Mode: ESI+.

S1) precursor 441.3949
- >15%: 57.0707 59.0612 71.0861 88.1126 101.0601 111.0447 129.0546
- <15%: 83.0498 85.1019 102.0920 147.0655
Ion C27H53O4+, likely [M+H]+ of C27H52O4; structure open. Class: Fatty Acyls. RT = 2.6 min.
Peaks:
  m/z 57.0707 C4H9+
  m/z 71.0861 C5H11+
  m/z 83.0498 C5H7O+
  m/z 85.1019 C6H13+
  m/z 101.0601 C5H9O2+
  m/z 111.0447 C6H7O2+
  m/z 129.0546 C6H9O3+
  m/z 147.0655 C6H11O4+
Candidates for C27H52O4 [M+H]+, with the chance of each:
  CCCCCCCCCCCCCOC(=O)CCCCC(=O)OCCCCCCCC (in silico) 0.14
  other 0.86

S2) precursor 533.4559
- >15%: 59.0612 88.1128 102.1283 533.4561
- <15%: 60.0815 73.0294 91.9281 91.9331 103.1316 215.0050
Composition C32H62NaO4+; not identified further. This ion alone may not settle the call. Some main peaks are unassigned, so the spectrum may be mixed. RT = 2.6 min

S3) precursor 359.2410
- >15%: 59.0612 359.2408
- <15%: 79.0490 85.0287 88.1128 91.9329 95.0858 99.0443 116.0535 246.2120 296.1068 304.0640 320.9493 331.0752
Composition C17H36NaO6+; not identified further. This ion alone may not settle the call. RT = 2.6 min

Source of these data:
Species: Homo sapiens
MS platform: Q-Exactive
Preparation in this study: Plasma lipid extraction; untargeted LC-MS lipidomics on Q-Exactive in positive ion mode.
Clinical group: normal control
Material: plasma
Method: positive mode LC-MS, Q-Exactive
Study: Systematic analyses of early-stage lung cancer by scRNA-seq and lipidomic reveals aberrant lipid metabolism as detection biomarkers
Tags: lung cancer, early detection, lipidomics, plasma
